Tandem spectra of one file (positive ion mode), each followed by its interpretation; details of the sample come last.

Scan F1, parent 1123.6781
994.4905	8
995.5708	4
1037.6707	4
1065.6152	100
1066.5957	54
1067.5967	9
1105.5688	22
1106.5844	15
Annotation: Tentatively Aureobasidin A, CCC(C)C1NC(=O)C2CCCN2C(=O)C(Cc2ccccc2)N(C)C(=O)C(Cc2ccccc2)NC(=O)C(C(C)C)N(C)C(=O)C(C(C)CC)OC(=O)C(C(C)(C)O)N(C)C(=O)C(CC(C)C)NC(=O)C(C(C)C)N(C)C1=O or a related isomer (C60H92N8O11, [M+Na]+). This scan alone may not settle the call. Observed at 50.5 min. Collision energy 35.
Structure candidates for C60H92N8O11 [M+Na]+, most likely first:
  Aureobasidin A, CCC(C)C1NC(=O)C2CCCN2C(=O)C(Cc2ccccc2)N(C)C(=O)C(Cc2ccccc2)NC(=O)C(C(C)C)N(C)C(=O)C(C(C)CC)OC(=O)C(C(C)(C)O)N(C)C(=O)C(CC(C)C)NC(=O)C(C(C)C)N(C)C1=O, p=14%
  none of these, p=86%

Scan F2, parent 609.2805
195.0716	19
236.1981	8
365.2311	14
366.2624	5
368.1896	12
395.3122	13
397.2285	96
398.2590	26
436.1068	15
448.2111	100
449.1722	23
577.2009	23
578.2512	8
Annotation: [M+H]+ of C33H40N2O9; best candidate, uncertain: Reserpine, COC(=O)C1C2CC3c4[nH]c5cc(OC)ccc5c4CCN3CC2CC(OC(=O)c2cc(OC)c(OC)c(OC)c2)C1OC. This scan alone may not settle the call. Observed at 50.5 min. Collision energy 35.
Structure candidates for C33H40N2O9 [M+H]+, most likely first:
  Reserpine, COC(=O)C1C2CC3c4[nH]c5cc(OC)ccc5c4CCN3CC2CC(OC(=O)c2cc(OC)c(OC)c(OC)c2)C1OC, p=51%
  Methoserpidine, COC(=O)C1C2CC3c4[nH]c5ccc(OC)cc5c4CCN3CC2CC(OC(=O)c2cc(OC)c(OC)c(OC)c2)C1OC, p=15%
  none of these, p=34%
Peaks:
  368.1896: C15H30NO9+
  397.2285: C27H29N2O+
  436.1068: C23H18NO8+
  448.2111: C27H30NO5+

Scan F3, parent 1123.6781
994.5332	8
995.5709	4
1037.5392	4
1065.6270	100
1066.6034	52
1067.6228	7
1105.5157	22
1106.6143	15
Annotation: Best ion formula, uncertain: C60H92N8NaO11+. Observed at 50.5 min. Collision energy 35.
Structure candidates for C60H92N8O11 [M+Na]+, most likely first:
  Aureobasidin A, CCC(C)C1NC(=O)C2CCCN2C(=O)C(Cc2ccccc2)N(C)C(=O)C(Cc2ccccc2)NC(=O)C(C(C)C)N(C)C(=O)C(C(C)CC)OC(=O)C(C(C)(C)O)N(C)C(=O)C(CC(C)C)NC(=O)C(C(C)C)N(C)C1=O, p=18%
  none of these, p=82%
Peaks:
  994.5332: C52H73N7NaO11+
  1067.6228: C56H84N8NaO11+

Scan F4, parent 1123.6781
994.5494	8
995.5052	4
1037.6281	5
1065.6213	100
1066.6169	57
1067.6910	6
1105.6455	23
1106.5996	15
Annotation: Tentatively Aureobasidin A, CCC(C)C1NC(=O)C2CCCN2C(=O)C(Cc2ccccc2)N(C)C(=O)C(Cc2ccccc2)NC(=O)C(C(C)C)N(C)C(=O)C(C(C)CC)OC(=O)C(C(C)(C)O)N(C)C(=O)C(CC(C)C)NC(=O)C(C(C)C)N(C)C1=O or a related isomer (C60H92N8O11, [M+Na]+). Observed at 50.5 min. Collision energy 35.
Peaks:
  994.5494: C54H77N5NaO11+
  1065.6213: C58H86N6NaO11+
  1066.6169: C57H85N7NaO11+

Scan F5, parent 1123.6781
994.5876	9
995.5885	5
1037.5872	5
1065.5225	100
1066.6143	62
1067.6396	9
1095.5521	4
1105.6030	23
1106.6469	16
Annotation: Best ion formula, uncertain: C60H92N8NaO11+. This scan alone may not settle the call. Much of the strong signal is not assigned to this ion. Observed at 50.4 min. Collision energy 35.

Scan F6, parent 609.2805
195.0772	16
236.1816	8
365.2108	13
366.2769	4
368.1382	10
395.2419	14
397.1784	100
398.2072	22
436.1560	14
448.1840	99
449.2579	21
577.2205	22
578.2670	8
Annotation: [M+H]+ of C33H40N2O9; best candidate, uncertain: Reserpine, COC(=O)C1C2CC3c4[nH]c5cc(OC)ccc5c4CCN3CC2CC(OC(=O)c2cc(OC)c(OC)c(OC)c2)C1OC. This scan alone may not settle the call. Observed at 50.5 min. Collision energy 35.
Structure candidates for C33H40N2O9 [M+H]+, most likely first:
  Reserpine, COC(=O)C1C2CC3c4[nH]c5cc(OC)ccc5c4CCN3CC2CC(OC(=O)c2cc(OC)c(OC)c(OC)c2)C1OC, p=57%
  Methoserpidine, COC(=O)C1C2CC3c4[nH]c5ccc(OC)cc5c4CCN3CC2CC(OC(=O)c2cc(OC)c(OC)c(OC)c2)C1OC, p=15%
  none of these, p=28%
Peaks:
  195.0772: C9H11N2O3+
  365.2108: C24H29O3+
  366.2769: C25H36NO+
  436.1560: C21H26NO9+
  449.2579: C31H33N2O+

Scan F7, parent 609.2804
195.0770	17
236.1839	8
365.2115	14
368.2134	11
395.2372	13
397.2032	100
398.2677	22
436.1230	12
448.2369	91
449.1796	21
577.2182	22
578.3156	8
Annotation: Best ion formula, uncertain: C33H41N2O9+. This scan alone may not settle the call. Observed at 50.5 min. Collision energy 35.
Structure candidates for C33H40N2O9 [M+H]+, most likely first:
  Reserpine, COC(=O)C1C2CC3c4[nH]c5cc(OC)ccc5c4CCN3CC2CC(OC(=O)c2cc(OC)c(OC)c(OC)c2)C1OC, p=20%
  Methoserpidine, COC(=O)C1C2CC3c4[nH]c5ccc(OC)cc5c4CCN3CC2CC(OC(=O)c2cc(OC)c(OC)c(OC)c2)C1OC, p=14%
  COC(=O)C1=C(OC)C(OC(=O)c2cc(OC)c(OC)c(OC)c2)CC2CN3CCC4c5ccc(OC)cc5NC4C3CC12, p=3%
  none of these, p=63%
Peaks:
  195.0770: C9H11N2O3+
  236.1839: C11H26NO4+
  365.2115: C24H29O3+
  397.2032: C24H29O5+
  398.2677: C25H36NO3+
  449.1796: C23H29O9+

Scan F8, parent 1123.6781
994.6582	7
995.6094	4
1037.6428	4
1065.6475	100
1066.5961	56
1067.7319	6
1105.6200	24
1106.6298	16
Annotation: Best ion formula, uncertain: C60H92N8NaO11+. This scan alone may not settle the call. Observed at 50.5 min. Collision energy 35.

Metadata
Study organism: Cucurbita maxima
Instrument: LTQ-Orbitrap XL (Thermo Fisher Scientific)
This injection: isolate: KDRI2022_SE67_CM0001; organism: Cucurbita maxima; tissue: fruit; treatment: raw
Dataset: LC-MS analysis of boiled squash
Accession: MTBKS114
